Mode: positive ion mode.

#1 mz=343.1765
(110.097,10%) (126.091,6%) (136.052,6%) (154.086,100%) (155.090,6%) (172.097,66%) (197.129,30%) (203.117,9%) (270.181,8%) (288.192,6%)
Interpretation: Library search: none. Ranked ion formulas (unconfirmed): C18H23N4O3+ (68% of fragment height). If right, neutral C18H22N4O3, [M+H]+. Under C18H23N4O3+: assigned ions: 197.129 C10H17N2O2+, 172.097 C8H14NO3+, 154.086 C8H12NO2+, 126.091 C7H12NO+, 110.097 C7H12N+. RT 2.3 min.

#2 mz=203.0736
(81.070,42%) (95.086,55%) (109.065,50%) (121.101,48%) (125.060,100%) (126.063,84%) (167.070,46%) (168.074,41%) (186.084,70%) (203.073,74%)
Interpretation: Ion formula C9H15O3S+; adduct and structure open. A better scan would help confirm this. Estimated probability 0.96. RT 2.4 min.
Assigned peaks: m/z 81.070 C6H9+; m/z 95.086 C7H11+; m/z 109.065 C7H9O+ loss of C2H6O2S; m/z 125.060 C7H9O2+ loss of C2H6OS; m/z 167.070 C9H11O3+ loss of H4S; m/z 203.073 C9H15O3S+ precursor

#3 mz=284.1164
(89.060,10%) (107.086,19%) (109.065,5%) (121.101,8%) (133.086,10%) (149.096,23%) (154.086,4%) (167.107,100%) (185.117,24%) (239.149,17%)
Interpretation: C10H22NO6S+; most likely C10H18O6S as [M+NH4]+. No structure assigned. Much of the strong signal is not assigned to this ion. RT 2.4 min.

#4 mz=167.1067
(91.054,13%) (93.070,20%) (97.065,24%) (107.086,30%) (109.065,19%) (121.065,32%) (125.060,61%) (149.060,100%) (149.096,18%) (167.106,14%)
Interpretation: Ion formula C10H15O2+; adduct and structure open. Estimated probability 1.00. RT 2.4 min.
Assigned peaks: m/z 91.054 C7H7+ loss of C3H8O2; m/z 93.070 C7H9+ loss of C3H6O2; m/z 97.065 C6H9O+ loss of C4H6O; m/z 107.086 C8H11+ loss of C2H4O2; m/z 109.065 C7H9O+ loss of C3H6O; m/z 121.065 C8H9O+ loss of C2H6O; m/z 125.060 C7H9O2+ loss of C3H6; m/z 167.106 C10H15O2+ precursor

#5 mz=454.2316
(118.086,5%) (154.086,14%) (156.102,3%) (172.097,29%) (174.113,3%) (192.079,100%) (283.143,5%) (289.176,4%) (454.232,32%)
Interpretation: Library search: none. Ranked ion formulas (unconfirmed): C23H33N3NaO5+ (100% of fragment height). Low-mass fragments fit 172.097 C8H14NO3+, 154.086 C8H12NO2+, 118.086 C5H12NO2+. RT 2.4 min.

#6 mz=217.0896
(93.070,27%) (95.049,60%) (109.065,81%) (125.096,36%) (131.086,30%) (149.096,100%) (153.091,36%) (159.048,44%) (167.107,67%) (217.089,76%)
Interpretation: Ion formula probably C10H17O3S+. Estimated probability 0.80. RT 2.6 min.
Assigned peaks: m/z 93.070 C7H9+; m/z 95.049 C6H7O+; m/z 109.065 C7H9O+; m/z 125.096 C8H13O+ loss of C2H4O2S; m/z 131.086 C10H11+ loss of H6O3S; m/z 153.091 C9H13O2+ loss of CH4OS; m/z 159.048 C7H11O2S+ loss of C3H6O; m/z 167.107 C10H15O2+ loss of H2OS; m/z 217.089 C10H17O3S+ precursor

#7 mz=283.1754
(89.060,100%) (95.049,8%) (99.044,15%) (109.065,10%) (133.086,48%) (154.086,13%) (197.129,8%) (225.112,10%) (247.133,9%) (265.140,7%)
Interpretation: Tentatively Hexaethylene glycol, OCCOCCOCCOCCOCCOCCO or a related isomer (C12H26O7, [M+H]+). Estimated probability 0.56. RT 2.6 min.
Ranked candidates for C12H26O7 [M+H]+: 0.18 Hexaethylene glycol, OCCOCCOCCOCCOCCOCCO; 0.82 not listed
Assigned peaks: m/z 89.060 C4H9O2+; m/z 95.049 C6H7O+; m/z 99.044 C5H7O2+; m/z 109.065 C7H9O+

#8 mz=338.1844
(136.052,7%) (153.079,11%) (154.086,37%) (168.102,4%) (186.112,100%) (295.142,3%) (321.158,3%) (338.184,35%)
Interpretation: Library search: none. Ranked ion formulas (unconfirmed): C14H29ClN3O4+ (100% of fragment height). Low-mass fragments fit 154.086 C8H12NO2+. RT 2.6 min.

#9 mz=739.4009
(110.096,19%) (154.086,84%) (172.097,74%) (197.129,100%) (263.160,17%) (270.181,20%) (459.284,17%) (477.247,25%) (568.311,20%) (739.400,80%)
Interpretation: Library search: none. No formula scored well. Low-mass fragments fit 172.097 C8H14NO3+, 154.086 C8H12NO2+, 110.096 C7H12N+. RT 2.6 min.

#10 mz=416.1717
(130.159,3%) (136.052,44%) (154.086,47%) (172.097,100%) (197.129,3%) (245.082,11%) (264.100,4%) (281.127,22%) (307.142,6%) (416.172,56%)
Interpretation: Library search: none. No formula scored well. Low-mass fragments fit 172.097 C8H14NO3+, 154.086 C8H12NO2+. RT 2.6 min.

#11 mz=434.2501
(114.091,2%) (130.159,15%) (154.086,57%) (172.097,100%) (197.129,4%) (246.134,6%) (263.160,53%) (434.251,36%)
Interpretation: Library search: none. Ranked ion formulas (unconfirmed): C19H36N3O8+ (100% of fragment height). Under C19H36N3O8+: main product ions: 263.160 C11H23N2O5+, 246.134 C11H20NO5+, 172.097 C8H14NO3+, 154.086 C8H12NO2+, 130.159 C8H20N+. RT 2.7 min.

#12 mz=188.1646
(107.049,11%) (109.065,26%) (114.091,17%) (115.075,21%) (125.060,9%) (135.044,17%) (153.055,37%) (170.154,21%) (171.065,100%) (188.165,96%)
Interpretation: Ion formula C10H22NO2+; adduct and structure open. A better scan would help confirm this. Much of the strong signal is not assigned to this ion. RT 2.7 min.

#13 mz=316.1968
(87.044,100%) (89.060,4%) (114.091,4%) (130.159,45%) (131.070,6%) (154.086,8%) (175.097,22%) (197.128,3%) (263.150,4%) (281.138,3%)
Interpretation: Ion formula probably C12H30NO8+. Estimated probability 0.66. RT 2.8 min.
Assigned peaks: m/z 87.044 C4H7O2+; m/z 131.070 C6H11O3+; m/z 154.086 C8H12NO2+; m/z 263.150 C12H23O6+ loss of 2 H2O + NH3

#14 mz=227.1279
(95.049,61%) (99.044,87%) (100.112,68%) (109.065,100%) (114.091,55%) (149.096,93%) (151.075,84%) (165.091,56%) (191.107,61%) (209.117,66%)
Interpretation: C12H19O4+; most likely C12H18O4 as [M+H]+. No structure assigned. Estimated probability 0.90. RT 2.8 min.
Assigned peaks: m/z 95.049 C6H7O+; m/z 99.044 C5H7O2+; m/z 109.065 C7H9O+; m/z 151.075 C9H11O2+ loss of C3H8O2; m/z 165.091 C10H13O2+ loss of C2H6O2; m/z 191.107 C12H15O2+ loss of 2 H2O; m/z 209.117 C12H17O3+ loss of H2O

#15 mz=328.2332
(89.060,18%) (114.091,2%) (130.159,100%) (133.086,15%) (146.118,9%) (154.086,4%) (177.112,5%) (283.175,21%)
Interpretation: Ion formula probably C14H34NO7+. Likely class: Organooxygen compounds. A better scan would help confirm this. Estimated probability 0.87. RT 2.8 min.
Assigned peaks: m/z 89.060 C4H9O2+; m/z 177.112 C8H17O4+; m/z 283.175 C12H27O7+ loss of C2H7N

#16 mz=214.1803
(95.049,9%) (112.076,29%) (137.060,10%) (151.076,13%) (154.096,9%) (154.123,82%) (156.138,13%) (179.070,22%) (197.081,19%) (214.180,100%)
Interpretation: C12H24NO2+; most likely C12H23NO2 as [M+H]+. No structure assigned. Estimated probability 0.85. RT 2.8 min.
Assigned peaks: m/z 95.049 C6H7O+; m/z 112.076 C6H10NO+; m/z 154.123 C9H16NO+ loss of C3H8O; m/z 156.138 C9H18NO+ loss of C3H6O; m/z 214.180 C12H24NO2+ precursor

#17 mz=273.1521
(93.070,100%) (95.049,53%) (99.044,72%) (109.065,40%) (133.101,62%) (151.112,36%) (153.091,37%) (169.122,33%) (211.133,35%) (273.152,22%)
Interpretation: Ion formula probably C14H25O3S+. Estimated probability 0.76. RT 2.8 min.
Assigned peaks: m/z 93.070 C7H9+; m/z 95.049 C6H7O+; m/z 99.044 C5H7O2+; m/z 109.065 C7H9O+; m/z 151.112 C10H15O+; m/z 153.091 C9H13O2+; m/z 169.122 C10H17O2+; m/z 211.133 C12H19O3+ loss of C2H6S; m/z 273.152 C14H25O3S+ precursor

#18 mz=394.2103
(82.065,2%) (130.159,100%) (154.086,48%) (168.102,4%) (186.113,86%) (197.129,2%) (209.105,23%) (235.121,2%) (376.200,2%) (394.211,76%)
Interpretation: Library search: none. Ranked ion formulas (unconfirmed): C17H33ClN3O5+ (100% of fragment height). Low-mass fragments fit 154.086 C8H12NO2+, 130.159 C8H20N+. RT 2.9 min.

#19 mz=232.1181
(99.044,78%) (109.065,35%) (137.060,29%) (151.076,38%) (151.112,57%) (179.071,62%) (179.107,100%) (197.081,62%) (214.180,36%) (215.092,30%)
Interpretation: Ion formula C10H18NO5+; adduct and structure open. Estimated probability 1.00. RT 2.9 min.
Assigned peaks: m/z 99.044 C5H7O2+; m/z 109.065 C7H9O+; m/z 137.060 C8H9O2+ loss of C2H9NO3; m/z 151.076 C9H11O2+ loss of CH7NO3; m/z 179.071 C10H11O3+ loss of 2 H2O + NH3; m/z 197.081 C10H13O4+ loss of H2O + NH3; m/z 215.092 C10H15O5+ loss of NH3

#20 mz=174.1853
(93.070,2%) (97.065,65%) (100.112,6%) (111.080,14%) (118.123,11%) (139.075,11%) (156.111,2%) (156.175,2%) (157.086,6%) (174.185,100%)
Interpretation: Ion formula C10H24NO+; adduct and structure open. RT 3.0 min.

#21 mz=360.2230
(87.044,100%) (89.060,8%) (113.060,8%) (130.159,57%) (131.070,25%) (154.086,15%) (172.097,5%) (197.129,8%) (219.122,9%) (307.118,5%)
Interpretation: Ion formula probably C14H34NO9+. This ion alone may not settle the call. Estimated probability 0.75. RT 3.0 min.
Assigned peaks: m/z 87.044 C4H7O2+; m/z 89.060 C4H9O2+; m/z 113.060 C6H9O2+; m/z 130.159 C8H20N+; m/z 131.070 C6H11O3+; m/z 154.086 C8H12NO2+; m/z 172.097 C8H14NO3+

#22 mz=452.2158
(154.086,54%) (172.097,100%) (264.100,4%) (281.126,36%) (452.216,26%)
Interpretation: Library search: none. Ranked ion formulas (unconfirmed): C23H31N3NaO5+ (100% of fragment height). Low-mass fragments fit 172.097 C8H14NO3+, 154.086 C8H12NO2+. RT 3.0 min.

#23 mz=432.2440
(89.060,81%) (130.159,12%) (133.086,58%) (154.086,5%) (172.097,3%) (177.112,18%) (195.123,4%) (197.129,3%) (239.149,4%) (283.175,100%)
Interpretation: Ion formula probably C17H38NO11+. Estimated probability 0.61. RT 3.0 min.
Ranked candidates for C17H34O11 [M+NH4]+: 0.09 OCCOCCOCCOCCOCCOCCOC1OCC(O)C(O)C1O (in silico); 0.08 O=C(O)OCCOCCOCCOCCOCCOCCOCCOCCO; 0.04 OCCOCCOCCOCCOCCOCCOC1OC(CO)C(O)C1O (in silico); 0.79 not listed
Assigned peaks: m/z 89.060 C4H9O2+; m/z 154.086 C8H12NO2+; m/z 177.112 C8H17O4+; m/z 283.175 C12H27O7+

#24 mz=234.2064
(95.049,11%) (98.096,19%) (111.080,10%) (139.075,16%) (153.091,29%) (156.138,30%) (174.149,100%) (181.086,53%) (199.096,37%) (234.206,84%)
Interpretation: C12H28NO3+; most likely C12H27NO3 as [M+H]+. No structure assigned. Estimated probability 0.88. RT 3.0 min.
Assigned peaks: m/z 95.049 C6H7O+; m/z 98.096 C6H12N+; m/z 111.080 C7H11O+; m/z 156.138 C9H18NO+ loss of C3H10O2; m/z 174.149 C9H20NO2+ loss of C3H8O; m/z 234.206 C12H28NO3+ precursor

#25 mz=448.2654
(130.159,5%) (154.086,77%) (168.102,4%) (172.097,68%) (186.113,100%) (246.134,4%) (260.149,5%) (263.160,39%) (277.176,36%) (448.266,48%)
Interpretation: Ion formula probably C20H38N3O8+. Estimated probability 0.54. RT 3.0 min.
Assigned peaks: m/z 130.159 C8H20N+; m/z 154.086 C8H12NO2+; m/z 172.097 C8H14NO3+; m/z 186.113 C9H16NO3+; m/z 260.149 C12H22NO5+; m/z 263.160 C11H23N2O5+; m/z 277.176 C12H25N2O5+; m/z 448.266 C20H38N3O8+ precursor

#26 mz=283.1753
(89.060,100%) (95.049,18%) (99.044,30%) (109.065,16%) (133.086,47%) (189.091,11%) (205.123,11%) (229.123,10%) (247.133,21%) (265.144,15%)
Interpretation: Tentatively Hexaethylene glycol, OCCOCCOCCOCCOCCOCCO or a related isomer (C12H26O7, [M+H]+). Estimated probability 0.56. RT 3.1 min.
Ranked candidates for C12H26O7 [M+H]+: 0.18 Hexaethylene glycol, OCCOCCOCCOCCOCCOCCO; 0.82 not listed
Assigned peaks: m/z 89.060 C4H9O2+; m/z 95.049 C6H7O+; m/z 99.044 C5H7O2+; m/z 109.065 C7H9O+

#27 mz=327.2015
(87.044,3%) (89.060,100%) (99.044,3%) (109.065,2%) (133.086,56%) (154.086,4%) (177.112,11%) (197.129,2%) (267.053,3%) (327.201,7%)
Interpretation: Tentatively heptaethylene glycol, OCCOCCOCCOCCOCCOCCOCCO or a related isomer (C14H30O8, [M+H]+). Estimated probability 0.68. RT 3.1 min.
Ranked candidates for C14H30O8 [M+H]+: 0.13 heptaethylene glycol, OCCOCCOCCOCCOCCOCCOCCO; 0.87 not listed
Assigned peaks: m/z 89.060 C4H9O2+; m/z 177.112 C8H17O4+; m/z 327.201 C14H31O8+ precursor

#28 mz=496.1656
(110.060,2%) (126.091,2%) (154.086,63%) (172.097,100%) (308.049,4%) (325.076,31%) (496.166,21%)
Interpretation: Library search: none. No formula scored well. Low-mass fragments fit 172.097 C8H14NO3+, 154.086 C8H12NO2+. RT 3.1 min.

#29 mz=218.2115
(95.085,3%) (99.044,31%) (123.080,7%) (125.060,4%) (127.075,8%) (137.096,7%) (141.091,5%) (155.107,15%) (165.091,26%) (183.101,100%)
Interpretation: Ion formula probably C12H28NO2+. A better scan would help confirm this. Much of the strong signal is not assigned to this ion. RT 3.2 min.

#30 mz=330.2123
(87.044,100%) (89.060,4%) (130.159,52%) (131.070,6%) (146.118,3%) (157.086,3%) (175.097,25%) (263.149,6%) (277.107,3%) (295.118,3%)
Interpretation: Ion formula probably C13H32NO8+. A better scan would help confirm this. Estimated probability 0.79. RT 3.2 min.
Assigned peaks: m/z 87.044 C4H7O2+; m/z 131.070 C6H11O3+; m/z 175.097 C8H15O4+; m/z 263.149 C12H23O6+ loss of CH9NO2

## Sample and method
Source given for the study: environmental samples
Instrument: Q Exactive
Study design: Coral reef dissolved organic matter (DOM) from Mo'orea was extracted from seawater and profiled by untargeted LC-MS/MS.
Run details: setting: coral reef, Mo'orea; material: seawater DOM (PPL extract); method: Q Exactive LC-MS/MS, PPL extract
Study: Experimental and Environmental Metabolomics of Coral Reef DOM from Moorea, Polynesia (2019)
